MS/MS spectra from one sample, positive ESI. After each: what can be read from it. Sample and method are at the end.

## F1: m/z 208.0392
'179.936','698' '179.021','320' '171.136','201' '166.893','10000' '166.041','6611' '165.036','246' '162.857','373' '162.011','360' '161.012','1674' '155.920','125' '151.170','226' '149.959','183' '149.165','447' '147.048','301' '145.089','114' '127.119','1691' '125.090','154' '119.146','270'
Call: Likely inorganic or metal-containing ion. A better scan would help confirm this. (p = 0.78). tR 1312 s.

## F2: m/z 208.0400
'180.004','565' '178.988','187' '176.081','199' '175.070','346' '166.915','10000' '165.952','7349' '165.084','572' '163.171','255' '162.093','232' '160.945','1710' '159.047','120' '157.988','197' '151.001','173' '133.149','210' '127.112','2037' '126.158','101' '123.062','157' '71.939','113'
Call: Likely inorganic or metal-containing ion. A better scan would help confirm this. (p = 0.78). tR 1314 s.

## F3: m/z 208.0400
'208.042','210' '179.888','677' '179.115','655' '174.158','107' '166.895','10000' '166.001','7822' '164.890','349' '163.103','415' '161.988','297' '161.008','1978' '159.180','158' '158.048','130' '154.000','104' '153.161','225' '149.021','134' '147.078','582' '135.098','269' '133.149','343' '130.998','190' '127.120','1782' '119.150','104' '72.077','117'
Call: Likely inorganic or metal-containing ion. A better scan would help confirm this. (p = 0.73). tR 1315 s.

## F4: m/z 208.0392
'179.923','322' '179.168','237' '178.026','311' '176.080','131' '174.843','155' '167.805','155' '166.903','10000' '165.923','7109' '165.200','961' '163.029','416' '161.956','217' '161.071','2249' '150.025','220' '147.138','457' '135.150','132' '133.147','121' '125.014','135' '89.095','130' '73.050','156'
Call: Likely inorganic or metal-containing ion. A better scan would help confirm this. (p = 0.76). tR 1316 s.

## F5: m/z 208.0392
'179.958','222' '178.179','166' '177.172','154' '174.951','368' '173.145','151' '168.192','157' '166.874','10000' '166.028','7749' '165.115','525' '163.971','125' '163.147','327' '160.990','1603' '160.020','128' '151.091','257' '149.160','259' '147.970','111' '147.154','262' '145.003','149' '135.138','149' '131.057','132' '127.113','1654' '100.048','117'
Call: Likely inorganic or metal-containing ion. A better scan would help confirm this. (p = 0.78). tR 1317 s.

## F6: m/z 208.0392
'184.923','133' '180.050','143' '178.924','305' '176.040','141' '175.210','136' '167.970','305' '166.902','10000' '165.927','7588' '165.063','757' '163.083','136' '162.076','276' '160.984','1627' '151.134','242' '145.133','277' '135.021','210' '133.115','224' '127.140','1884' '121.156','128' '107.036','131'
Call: Likely inorganic or metal-containing ion. A better scan would help confirm this. (p = 0.73). tR 1318 s.

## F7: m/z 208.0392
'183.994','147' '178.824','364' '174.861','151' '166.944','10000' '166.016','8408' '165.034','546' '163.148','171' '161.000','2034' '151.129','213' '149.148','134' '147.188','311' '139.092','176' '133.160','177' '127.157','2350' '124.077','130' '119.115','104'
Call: Likely inorganic or metal-containing ion. A better scan would help confirm this. (p = 0.78). tR 1319 s.

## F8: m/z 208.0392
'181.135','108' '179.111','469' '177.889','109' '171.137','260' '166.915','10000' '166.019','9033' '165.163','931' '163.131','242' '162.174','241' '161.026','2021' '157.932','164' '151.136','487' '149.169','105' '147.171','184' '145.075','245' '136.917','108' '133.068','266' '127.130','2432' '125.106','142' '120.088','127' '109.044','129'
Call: Likely inorganic or metal-containing ion. A better scan would help confirm this. (p = 0.78). tR 1321 s.

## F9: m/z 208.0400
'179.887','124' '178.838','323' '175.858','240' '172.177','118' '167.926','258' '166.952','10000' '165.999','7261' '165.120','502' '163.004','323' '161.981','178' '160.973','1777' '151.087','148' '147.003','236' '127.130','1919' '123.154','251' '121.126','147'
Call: Likely inorganic or metal-containing ion. A better scan would help confirm this. (p = 0.78). tR 1322 s.

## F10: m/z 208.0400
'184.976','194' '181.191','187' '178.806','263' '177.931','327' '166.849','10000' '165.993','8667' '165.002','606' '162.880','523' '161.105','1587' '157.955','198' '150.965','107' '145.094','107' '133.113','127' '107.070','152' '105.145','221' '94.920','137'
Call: Likely inorganic or metal-containing ion. A better scan would help confirm this. (p = 0.78). tR 1323 s.

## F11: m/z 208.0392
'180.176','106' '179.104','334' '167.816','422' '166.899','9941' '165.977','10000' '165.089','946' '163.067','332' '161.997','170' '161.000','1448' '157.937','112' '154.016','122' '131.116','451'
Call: Likely inorganic or metal-containing ion. A better scan would help confirm this. (p = 0.76). tR 1324 s.

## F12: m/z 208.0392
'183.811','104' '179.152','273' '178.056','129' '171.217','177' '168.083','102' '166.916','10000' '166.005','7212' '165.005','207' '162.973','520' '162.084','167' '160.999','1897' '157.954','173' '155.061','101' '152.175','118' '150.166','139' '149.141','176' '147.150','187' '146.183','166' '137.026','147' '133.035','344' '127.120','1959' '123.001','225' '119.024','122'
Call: Likely inorganic or metal-containing ion. A better scan would help confirm this. (p = 0.78). tR 1325 s.

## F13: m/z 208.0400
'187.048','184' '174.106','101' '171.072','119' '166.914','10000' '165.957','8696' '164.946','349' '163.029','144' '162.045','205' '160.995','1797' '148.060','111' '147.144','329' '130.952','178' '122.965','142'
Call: Likely inorganic or metal-containing ion. A better scan would help confirm this. (p = 0.78). tR 1327 s.

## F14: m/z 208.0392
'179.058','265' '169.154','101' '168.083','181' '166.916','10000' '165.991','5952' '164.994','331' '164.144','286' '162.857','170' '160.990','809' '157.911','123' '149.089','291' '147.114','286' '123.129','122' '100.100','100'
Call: Likely inorganic or metal-containing ion. (p = 0.80). tR 1328 s.

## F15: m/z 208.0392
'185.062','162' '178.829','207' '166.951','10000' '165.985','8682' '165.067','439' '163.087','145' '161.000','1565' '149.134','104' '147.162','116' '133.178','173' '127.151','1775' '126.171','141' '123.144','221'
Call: Likely inorganic or metal-containing ion. A better scan would help confirm this. (p = 0.58). tR 1329 s.

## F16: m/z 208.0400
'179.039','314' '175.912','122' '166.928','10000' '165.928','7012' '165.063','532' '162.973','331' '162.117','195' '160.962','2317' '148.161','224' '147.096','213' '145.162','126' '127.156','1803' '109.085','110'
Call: Likely inorganic or metal-containing ion. A better scan would help confirm this. (p = 0.75). tR 1330 s.

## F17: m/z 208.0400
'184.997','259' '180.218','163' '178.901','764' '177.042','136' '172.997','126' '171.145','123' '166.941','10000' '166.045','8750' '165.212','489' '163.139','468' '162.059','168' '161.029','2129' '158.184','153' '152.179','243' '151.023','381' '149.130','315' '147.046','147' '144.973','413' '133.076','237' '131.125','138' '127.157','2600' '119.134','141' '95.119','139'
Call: Likely inorganic or metal-containing ion. A better scan would help confirm this. (p = 0.77). tR 1331 s.

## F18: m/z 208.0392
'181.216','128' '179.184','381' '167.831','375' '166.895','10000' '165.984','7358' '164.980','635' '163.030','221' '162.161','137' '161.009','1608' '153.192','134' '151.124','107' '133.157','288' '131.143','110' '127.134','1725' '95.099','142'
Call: Likely inorganic or metal-containing ion. A better scan would help confirm this. (p = 0.78). tR 1332 s.

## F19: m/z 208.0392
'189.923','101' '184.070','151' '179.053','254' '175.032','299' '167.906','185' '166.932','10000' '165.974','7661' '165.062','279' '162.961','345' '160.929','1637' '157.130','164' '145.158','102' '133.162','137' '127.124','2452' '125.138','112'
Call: Likely inorganic or metal-containing ion. A better scan would help confirm this. (p = 0.78). tR 1334 s.

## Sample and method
Species: Thalassiosira pseudonana
Mass spectrometer: Thermo Scientific LTQ FT Ultra
Sample: method: reverse phase LC, LTQ FT Ultra, ESI positive; extract: 90:10 water:acetonitrile
Dataset: MetaboLights MTBLS144 - GNPS Dissolved organic matter produced by Thalassiosira pseudonana
Tags: Thalassiosira pseudonana
